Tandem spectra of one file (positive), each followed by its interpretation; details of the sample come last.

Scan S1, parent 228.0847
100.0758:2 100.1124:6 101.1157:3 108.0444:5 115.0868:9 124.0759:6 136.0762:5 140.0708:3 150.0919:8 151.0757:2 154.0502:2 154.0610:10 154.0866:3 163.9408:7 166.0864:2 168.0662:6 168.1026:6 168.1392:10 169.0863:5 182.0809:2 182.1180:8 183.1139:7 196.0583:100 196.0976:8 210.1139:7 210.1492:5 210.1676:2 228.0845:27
Ion C8H15NNaO5+, likely [M+Na]+ of C8H15NO5; structure open. Estimated probability 0.80. Retention 1.6 min.
Peak assignments: 100.1124: C6H14N+ loss of C2HNaO5; 108.0444: C6H6NO+ loss of C2H9NaO4; 124.0759: C7H10NO+ loss of CH5NaO4; 136.0762: C8H10NO+ loss of H5NaO4; 168.0662: C8H10NO3+ loss of H5NaO2; 196.0583: C7H11NNaO4+ loss of CH4O; 228.0845: precursor

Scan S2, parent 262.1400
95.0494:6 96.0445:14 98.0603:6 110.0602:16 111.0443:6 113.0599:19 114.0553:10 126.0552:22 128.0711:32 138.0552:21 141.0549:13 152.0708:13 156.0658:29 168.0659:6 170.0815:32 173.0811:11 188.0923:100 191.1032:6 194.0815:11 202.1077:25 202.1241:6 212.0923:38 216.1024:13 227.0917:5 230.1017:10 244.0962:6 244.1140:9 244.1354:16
Candidate ion formulas, none certain: C10H20N3O5+ (85% of fragment height). The first would be C10H19N3O5 as [M+H]+. Under C10H20N3O5+: main product ions: 202.1077 C9H16NO4+, 191.1032 C7H15N2O4+, 188.0923 C8H14NO4+, 173.0811 C8H13O4+, 170.0815 C8H12NO3+, 168.0659 C8H10NO3+, 156.0658 C7H10NO3+, 152.0708 C8H10NO2+, 141.0549 C7H9O3+, 138.0552 C7H8NO2+, 128.0711 C6H10NO2+, 126.0552 C6H8NO2+, 114.0553 C5H8NO2+, 113.0599 C6H9O2+, 111.0443 C6H7O2+, 110.0602 C6H8NO+, 98.0603 C5H8NO+, 96.0445 C5H6NO+, 95.0494 C6H7O+. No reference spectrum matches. Retention 1.6 min.

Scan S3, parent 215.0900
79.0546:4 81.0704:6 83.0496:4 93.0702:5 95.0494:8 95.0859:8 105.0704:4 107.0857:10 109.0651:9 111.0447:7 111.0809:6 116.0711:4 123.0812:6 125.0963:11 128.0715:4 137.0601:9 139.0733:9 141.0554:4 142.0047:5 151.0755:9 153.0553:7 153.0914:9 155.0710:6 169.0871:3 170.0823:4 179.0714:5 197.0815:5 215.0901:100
Tentative composition C8H16NaO5+. A better scan would help confirm this. Estimated probability 0.66. Retention 1.6 min.
Peak assignments: 79.0546: C6H7+ loss of C2H9NaO5; 81.0704: C6H9+ loss of C2H7NaO5; 83.0496: C5H7O+ loss of C3H9NaO4; 93.0702: C7H9+ loss of CH7NaO5; 95.0494: C6H7O+ loss of C2H9NaO4; 95.0859: C7H11+ loss of CH5NaO5; 105.0704: C8H9+ loss of H7NaO5; 107.0857: C8H11+ loss of H5NaO5; 109.0651: C7H9O+ loss of CH7NaO4; 111.0447: C6H7O2+ loss of C2H9NaO3; 111.0809: C7H11O+ loss of CH5NaO4; 123.0812: C8H11O+ loss of H5NaO4; 137.0601: C8H9O2+ loss of H7NaO3; 139.0733: C6H12NaO2+ loss of C2H4O3; 141.0554: C7H9O3+ loss of CH7NaO2; 155.0710: C8H11O3+ loss of H5NaO2; 215.0901: precursor

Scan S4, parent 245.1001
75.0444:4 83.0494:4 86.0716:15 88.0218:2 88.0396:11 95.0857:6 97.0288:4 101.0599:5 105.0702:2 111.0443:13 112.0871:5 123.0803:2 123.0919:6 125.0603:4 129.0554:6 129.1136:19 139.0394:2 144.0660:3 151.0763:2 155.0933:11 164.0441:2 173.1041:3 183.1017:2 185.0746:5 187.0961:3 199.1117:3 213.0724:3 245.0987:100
Composition C9H18NaO6+; not identified further. A better scan would help confirm this. Retention 1.6 min.

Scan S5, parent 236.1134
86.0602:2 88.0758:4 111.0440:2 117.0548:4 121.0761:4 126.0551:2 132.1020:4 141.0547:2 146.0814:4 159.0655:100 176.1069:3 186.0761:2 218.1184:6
Likely triacetin, CC(=O)OCC(COC(C)=O)OC(C)=O (C9H14O6, [M+NH4]+). Estimated probability 0.79. Retention 1.6 min.
Peak assignments: 117.0548: C5H9O3+ loss of C4H9NO3; 159.0655: C7H11O4+ loss of C2H7NO2
Ranked candidates for C9H14O6 [M+NH4]+: triacetin, CC(=O)OCC(COC(C)=O)OC(C)=O, p=0.79; 1,1-diacetyloxypropan-2-yl acetate, CC(=O)OC(C)C(OC(C)=O)OC(C)=O, p=0.04; other, p=0.17

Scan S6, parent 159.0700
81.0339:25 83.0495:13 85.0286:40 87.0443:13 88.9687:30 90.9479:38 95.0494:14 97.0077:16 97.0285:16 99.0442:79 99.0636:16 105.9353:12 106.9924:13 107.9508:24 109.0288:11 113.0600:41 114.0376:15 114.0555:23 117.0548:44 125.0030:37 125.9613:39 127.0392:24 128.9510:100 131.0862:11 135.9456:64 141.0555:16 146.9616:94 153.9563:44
Reads as inorganic or metal-containing ion. A better scan would help confirm this. Estimated probability 0.78. Retention 1.6 min.

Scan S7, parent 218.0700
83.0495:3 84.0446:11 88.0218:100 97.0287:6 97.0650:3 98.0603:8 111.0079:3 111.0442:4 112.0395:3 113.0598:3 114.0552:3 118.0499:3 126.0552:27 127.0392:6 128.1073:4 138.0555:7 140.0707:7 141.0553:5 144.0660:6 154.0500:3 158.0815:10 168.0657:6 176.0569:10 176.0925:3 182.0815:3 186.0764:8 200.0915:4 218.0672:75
Fragments with one fitting formula: 140.0707 C7H10NO2+, 138.0555 C7H8NO2+, 126.0552 C6H8NO2+, 98.0603 C5H8NO+, 97.0287 C5H5O2+, 84.0446 C4H6NO+. No formula scored well. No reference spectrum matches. Retention 1.6 min.

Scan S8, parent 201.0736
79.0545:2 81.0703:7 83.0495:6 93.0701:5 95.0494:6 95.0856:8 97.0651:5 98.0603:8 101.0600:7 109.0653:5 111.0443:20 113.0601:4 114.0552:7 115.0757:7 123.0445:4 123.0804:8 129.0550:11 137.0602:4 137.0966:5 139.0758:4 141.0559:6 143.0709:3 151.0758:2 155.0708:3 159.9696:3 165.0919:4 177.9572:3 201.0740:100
Tentative composition C7H14NaO5+. Estimated probability 0.88. Retention 1.7 min.
Peak assignments: 79.0545: C6H7+ loss of CH7NaO5; 81.0703: C6H9+ loss of CH5NaO5; 83.0495: C5H7O+ loss of C2H7NaO4; 93.0701: C7H9+ loss of H5NaO5; 95.0494: C6H7O+ loss of CH7NaO4; 97.0651: C6H9O+ loss of CH5NaO4; 101.0600: C5H9O2+ loss of C2H5NaO3; 109.0653: C7H9O+ loss of H5NaO4; 111.0443: C6H7O2+ loss of CH7NaO3; 113.0601: C6H9O2+ loss of CH5NaO3; 115.0757: C6H11O2+ loss of CH3NaO3; 123.0445: C7H7O2+ loss of H7NaO3; 129.0550: C6H9O3+ loss of CH5NaO2; 143.0709: C7H11O3+ loss of H3NaO2; 201.0740: precursor

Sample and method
Source given for the study: environmental samples
Instrument: Q Exactive
Run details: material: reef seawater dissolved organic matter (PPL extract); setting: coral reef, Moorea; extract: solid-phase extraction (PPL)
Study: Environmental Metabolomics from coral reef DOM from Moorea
